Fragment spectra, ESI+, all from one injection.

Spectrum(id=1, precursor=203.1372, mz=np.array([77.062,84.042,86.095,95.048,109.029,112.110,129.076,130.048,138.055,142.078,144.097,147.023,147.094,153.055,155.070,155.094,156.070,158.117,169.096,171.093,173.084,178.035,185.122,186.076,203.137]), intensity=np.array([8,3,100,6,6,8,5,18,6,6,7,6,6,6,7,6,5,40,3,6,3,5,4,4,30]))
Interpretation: C9H19N2O3+; most likely C9H18N2O3 as [M+H]+. No structure assigned. Likely class: Carboxylic acids and derivatives. This scan alone may not settle the call. Estimated probability 0.88. tR 0.6 min.
Candidates for C9H18N2O3 [M+H]+, with the chance of each: Leu-ala, CC(C)CC(N)C(=O)NC(C)C(=O)O: 0.18; H-ile-ala-oh, CCC(C)C(N)C(=O)NC(C)C(=O)O: 0.05; not listed: 0.77
Annotated peaks: m/z 203.137 precursor; m/z 158.117 C8H16NO2+ loss of CH3NO; m/z 130.048 C5H8NO3+ loss of C4H11N; m/z 109.029 C6H5O2+ loss of C3H14N2O; m/z 95.048 C6H7O+; m/z 86.095 C5H12N+

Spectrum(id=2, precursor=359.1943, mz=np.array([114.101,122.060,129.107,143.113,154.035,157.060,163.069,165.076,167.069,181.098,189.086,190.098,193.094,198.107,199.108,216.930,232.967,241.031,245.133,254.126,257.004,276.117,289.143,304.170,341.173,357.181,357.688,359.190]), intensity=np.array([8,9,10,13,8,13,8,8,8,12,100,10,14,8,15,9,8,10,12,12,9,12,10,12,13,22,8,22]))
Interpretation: Fragments with one fitting formula: 157.060 C6H9N2O3+, 122.060 C7H8NO+, 114.101 C5H12N3+. No formula scored well. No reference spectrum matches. tR 0.6 min.

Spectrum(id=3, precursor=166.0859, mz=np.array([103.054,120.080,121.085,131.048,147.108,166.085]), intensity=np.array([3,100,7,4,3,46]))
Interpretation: [M+H]+ of C9H11NO2, probably Phenylalanine, NC(Cc1ccccc1)C(=O)O. Likely class: Carboxylic acids and derivatives. This scan alone may not settle the call. Estimated probability 0.86. tR 0.6 min.
Candidates for C9H11NO2 [M+H]+, with the chance of each: Phenylalanine, NC(Cc1ccccc1)C(=O)O: 0.86; not listed: 0.14
Annotated peaks: m/z 166.085 precursor; m/z 120.080 C8H10N+ phenylalanine immonium

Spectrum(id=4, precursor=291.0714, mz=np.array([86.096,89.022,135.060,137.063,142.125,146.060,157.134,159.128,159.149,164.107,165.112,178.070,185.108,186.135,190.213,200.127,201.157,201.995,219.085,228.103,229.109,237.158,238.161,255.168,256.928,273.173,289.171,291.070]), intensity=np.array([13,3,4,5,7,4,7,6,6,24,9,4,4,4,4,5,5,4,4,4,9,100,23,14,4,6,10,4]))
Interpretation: Fragments with one fitting formula: 86.096 C5H12N+. No formula scored well. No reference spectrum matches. tR 0.6 min.

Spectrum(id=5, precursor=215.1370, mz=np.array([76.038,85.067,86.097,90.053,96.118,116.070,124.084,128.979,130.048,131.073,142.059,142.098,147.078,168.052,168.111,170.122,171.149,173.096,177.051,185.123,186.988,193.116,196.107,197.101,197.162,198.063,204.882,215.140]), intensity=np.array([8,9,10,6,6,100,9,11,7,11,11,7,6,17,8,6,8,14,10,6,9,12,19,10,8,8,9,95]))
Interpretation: C10H19N2O3+; most likely C10H18N2O3 as [M+H]+. No structure assigned. Likely class: Carboxylic acids and derivatives. This scan alone may not settle the call. Estimated probability 0.91. tR 0.6 min.
Annotated peaks: m/z 215.140 precursor; m/z 171.149 C9H19N2O+ loss of CO2; m/z 131.073 C9H9N+•; m/z 130.048 C5H8NO3+ loss of C5H11N; m/z 116.070 C5H10NO2+ loss of C5H9NO; m/z 86.097 C5H12N+; m/z 76.038 C2H6NO2+

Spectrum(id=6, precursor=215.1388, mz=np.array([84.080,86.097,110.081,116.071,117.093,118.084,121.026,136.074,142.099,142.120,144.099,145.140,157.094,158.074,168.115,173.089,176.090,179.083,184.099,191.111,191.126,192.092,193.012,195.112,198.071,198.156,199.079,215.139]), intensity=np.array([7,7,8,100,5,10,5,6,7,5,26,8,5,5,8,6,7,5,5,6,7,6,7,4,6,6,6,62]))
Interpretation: Best ion formula, uncertain: C10H19N2O3+. Likely class: Carboxylic acids and derivatives. Estimated probability 0.68. tR 0.7 min.
Annotated peaks: m/z 215.139 precursor; m/z 136.074 C8H10NO+ loss of C2H9NO2; m/z 116.071 C5H10NO2+ loss of C5H9NO; m/z 86.097 C5H12N+; m/z 84.080 C5H10N+

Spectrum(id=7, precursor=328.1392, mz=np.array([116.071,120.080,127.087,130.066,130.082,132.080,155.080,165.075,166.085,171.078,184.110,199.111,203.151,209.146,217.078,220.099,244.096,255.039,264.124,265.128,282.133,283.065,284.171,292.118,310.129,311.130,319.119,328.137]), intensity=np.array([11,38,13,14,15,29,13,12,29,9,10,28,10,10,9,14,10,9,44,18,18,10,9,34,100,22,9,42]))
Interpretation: Best ion formula, uncertain: C15H22NO7+. Likely class: Carboxylic acids and derivatives. Estimated probability 0.65. tR 0.7 min.
Candidates for C15H21NO7 [M+H]+, with the chance of each: O=CC(NC(Cc1ccccc1)C(=O)O)C(O)C(O)C(O)CO: 0.15; NC(Cc1ccccc1)C(=O)OC(C=O)C(O)C(O)C(O)CO: 0.04; not listed: 0.81
Annotated peaks: m/z 328.137 precursor; m/z 310.129 C15H20NO6+ loss of H2O; m/z 292.118 C15H18NO5+ loss of 2 H2O; m/z 282.133 C14H20NO5+ loss of CH2O2; m/z 264.124 C14H18NO4+ loss of CH2O2 + H2O; m/z 244.096 C14H14NO3+ loss of CH8O4; m/z 199.111 C14H15O+; m/z 166.085 C9H12NO2+; m/z 165.075 C6H13O5+; m/z 132.080 C9H10N+; m/z 130.066 C9H8N+; m/z 120.080 C8H10N+; m/z 116.071 C5H10NO2+

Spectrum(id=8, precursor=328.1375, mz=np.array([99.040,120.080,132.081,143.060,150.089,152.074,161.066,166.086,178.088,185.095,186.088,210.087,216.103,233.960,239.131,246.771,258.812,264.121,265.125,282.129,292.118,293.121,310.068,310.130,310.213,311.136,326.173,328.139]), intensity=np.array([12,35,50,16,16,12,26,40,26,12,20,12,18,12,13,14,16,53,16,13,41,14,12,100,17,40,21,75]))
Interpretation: C15H22NO7+; most likely C15H21NO7 as [M+H]+. No structure assigned. tR 0.7 min.

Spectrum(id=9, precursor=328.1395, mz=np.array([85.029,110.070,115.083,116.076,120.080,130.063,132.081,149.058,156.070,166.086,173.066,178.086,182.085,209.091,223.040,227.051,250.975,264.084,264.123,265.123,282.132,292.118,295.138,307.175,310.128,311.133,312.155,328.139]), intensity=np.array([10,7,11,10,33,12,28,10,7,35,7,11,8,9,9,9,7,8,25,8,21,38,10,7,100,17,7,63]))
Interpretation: Best ion formula, uncertain: C15H22NO7+. Estimated probability 0.57. tR 0.7 min.
Annotated peaks: m/z 328.139 precursor; m/z 310.128 C15H20NO6+ loss of H2O; m/z 292.118 C15H18NO5+ loss of 2 H2O; m/z 282.132 C14H20NO5+ loss of CH2O2; m/z 264.123 C14H18NO4+ loss of CH2O2 + H2O; m/z 264.084 C13H14NO5+ loss of C2H8O2; m/z 178.086 C10H12NO2+; m/z 166.086 C9H12NO2+; m/z 149.058 C9H9O2+; m/z 132.081 C9H10N+; m/z 120.080 C8H10N+; m/z 85.029 C4H5O2+

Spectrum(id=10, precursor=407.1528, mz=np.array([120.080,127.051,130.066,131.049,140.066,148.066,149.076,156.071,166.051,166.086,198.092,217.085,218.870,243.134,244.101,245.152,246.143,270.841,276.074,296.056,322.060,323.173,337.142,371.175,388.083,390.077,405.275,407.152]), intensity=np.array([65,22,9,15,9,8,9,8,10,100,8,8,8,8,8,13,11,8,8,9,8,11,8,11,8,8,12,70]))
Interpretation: Precursor loses HCl to 371.175. Fragments with one fitting formula: 120.080 C8H10N+. No formula scored well. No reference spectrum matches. tR 0.7 min.

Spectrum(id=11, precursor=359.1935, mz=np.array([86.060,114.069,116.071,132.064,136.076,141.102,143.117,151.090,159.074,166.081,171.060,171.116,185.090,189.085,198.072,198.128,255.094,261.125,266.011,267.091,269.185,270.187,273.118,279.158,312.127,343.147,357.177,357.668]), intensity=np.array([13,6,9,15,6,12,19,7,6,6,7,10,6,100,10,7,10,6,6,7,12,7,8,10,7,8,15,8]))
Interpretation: Fragments with one fitting formula: 171.116 C13H15+, 136.076 C8H10NO+, 132.064 C5H10NO3+, 116.071 C5H10NO2+, 86.060 C4H8NO+. No formula scored well. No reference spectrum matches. tR 0.7 min.

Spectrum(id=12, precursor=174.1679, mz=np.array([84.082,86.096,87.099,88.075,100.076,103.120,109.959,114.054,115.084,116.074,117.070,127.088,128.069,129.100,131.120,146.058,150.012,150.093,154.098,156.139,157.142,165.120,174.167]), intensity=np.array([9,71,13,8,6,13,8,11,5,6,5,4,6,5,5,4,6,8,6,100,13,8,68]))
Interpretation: No formula scored well. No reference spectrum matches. tR 0.7 min.

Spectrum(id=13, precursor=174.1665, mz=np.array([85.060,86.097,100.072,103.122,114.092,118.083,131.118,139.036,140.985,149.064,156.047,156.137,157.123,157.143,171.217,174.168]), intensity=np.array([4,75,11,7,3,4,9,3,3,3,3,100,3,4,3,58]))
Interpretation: No formula scored well. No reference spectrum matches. tR 0.7 min.

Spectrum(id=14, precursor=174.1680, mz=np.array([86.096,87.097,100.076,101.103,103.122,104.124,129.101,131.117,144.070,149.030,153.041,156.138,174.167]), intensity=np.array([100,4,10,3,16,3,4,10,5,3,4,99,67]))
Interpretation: No formula scored well. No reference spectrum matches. tR 0.8 min.

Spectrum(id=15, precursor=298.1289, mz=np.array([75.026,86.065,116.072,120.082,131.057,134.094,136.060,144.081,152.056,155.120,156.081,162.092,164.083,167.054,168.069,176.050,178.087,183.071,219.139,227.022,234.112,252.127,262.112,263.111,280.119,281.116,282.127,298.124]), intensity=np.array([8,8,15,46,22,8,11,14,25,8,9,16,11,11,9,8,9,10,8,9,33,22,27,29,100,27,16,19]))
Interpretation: The ion is C14H20NO6+. This scan alone may not settle the call. tR 0.8 min.

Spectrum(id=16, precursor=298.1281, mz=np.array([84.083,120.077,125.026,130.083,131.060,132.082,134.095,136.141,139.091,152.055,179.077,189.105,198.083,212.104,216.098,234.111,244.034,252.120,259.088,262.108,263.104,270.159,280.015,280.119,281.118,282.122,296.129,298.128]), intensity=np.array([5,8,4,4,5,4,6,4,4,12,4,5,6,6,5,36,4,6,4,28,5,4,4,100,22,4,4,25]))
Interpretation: C14H20NO6+; most likely C14H19NO6 as [M+H]+. No structure assigned. Estimated probability 0.81. tR 0.8 min.
Annotated peaks: m/z 298.128 precursor; m/z 280.119 C14H18NO5+ loss of H2O; m/z 262.108 C14H16NO4+ loss of 2 H2O; m/z 234.111 C13H16NO3+ loss of CH2O2 + H2O; m/z 152.055 C4H10NO5+; m/z 134.095 C9H12N+

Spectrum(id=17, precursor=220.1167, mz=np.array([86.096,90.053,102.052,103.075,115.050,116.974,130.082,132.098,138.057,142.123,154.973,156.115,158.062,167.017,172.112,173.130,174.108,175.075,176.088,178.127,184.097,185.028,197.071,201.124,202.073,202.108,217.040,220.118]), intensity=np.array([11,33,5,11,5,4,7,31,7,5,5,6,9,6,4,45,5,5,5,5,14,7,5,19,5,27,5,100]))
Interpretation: The ion is C9H18NO5+. tR 0.8 min.

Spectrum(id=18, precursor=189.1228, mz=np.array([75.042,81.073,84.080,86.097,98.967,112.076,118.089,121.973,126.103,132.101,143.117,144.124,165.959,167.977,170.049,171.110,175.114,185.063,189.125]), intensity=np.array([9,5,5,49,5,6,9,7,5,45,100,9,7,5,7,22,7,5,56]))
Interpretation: Precursor loses CH2O2 to 143.117. Ranked ion formulas (unconfirmed): C8H17N2O3+ (score 0.92, explains 48%). If right, neutral C8H16N2O3, [M+H]+. Under C8H17N2O3+: fragment formulas: 143.117 C7H15N2O+, 132.101 C6H14NO2+, 112.076 C6H10NO+, 86.097 C5H12N+, 84.080 C5H10N+. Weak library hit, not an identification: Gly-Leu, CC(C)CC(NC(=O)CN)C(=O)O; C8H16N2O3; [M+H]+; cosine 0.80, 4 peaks. tR 0.8 min.

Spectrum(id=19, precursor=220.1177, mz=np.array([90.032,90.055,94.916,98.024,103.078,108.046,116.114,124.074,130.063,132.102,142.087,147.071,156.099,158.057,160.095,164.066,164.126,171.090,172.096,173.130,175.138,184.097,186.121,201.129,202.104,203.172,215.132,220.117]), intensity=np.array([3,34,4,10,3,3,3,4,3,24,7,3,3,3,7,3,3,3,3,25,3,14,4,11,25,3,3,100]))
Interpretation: C9H18NO5+; most likely C9H17NO5 as [M+H]+. No structure assigned. Estimated probability 0.79. tR 0.8 min.
Candidates for C9H17NO5 [M+H]+, with the chance of each: pantothenic acid, CC(C)(CO)C(O)C(=O)NCCC(=O)O: 0.41; 3-[(2,4-dihydroxy-4-methylpentanoyl)amino]propanoic acid, CC(C)(O)CC(O)C(=O)NCCC(=O)O: 0.04; not listed: 0.55
Annotated peaks: m/z 220.117 precursor; m/z 184.097 C9H14NO3+ loss of 2 H2O; m/z 172.096 C8H14NO3+ loss of CH4O2; m/z 164.126 C7H18NO3+ loss of C2O2; m/z 160.095 C7H14NO3+ loss of C2H4O2; m/z 132.102 C6H14NO2+ loss of C3H4O3; m/z 124.074 C7H10NO+ loss of C2H8O4; m/z 98.024 C4H4NO2+; m/z 90.055 C3H8NO2+

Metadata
Organism or sample type: Homo sapiens
Mass spectrometer: maXis impact HD
Preparation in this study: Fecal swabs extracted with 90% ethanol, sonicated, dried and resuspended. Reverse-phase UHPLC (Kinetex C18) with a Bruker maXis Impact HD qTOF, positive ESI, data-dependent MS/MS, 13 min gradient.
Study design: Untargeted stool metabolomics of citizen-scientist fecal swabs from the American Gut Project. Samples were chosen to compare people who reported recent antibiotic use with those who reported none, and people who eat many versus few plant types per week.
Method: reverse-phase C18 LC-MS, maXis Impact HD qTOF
Extract: 90% ethanol-water
Material: stool (fecal swab)
Study: American Gut Phase 1 - Metabolomics
Keywords: human, stool, fecal, metabolome
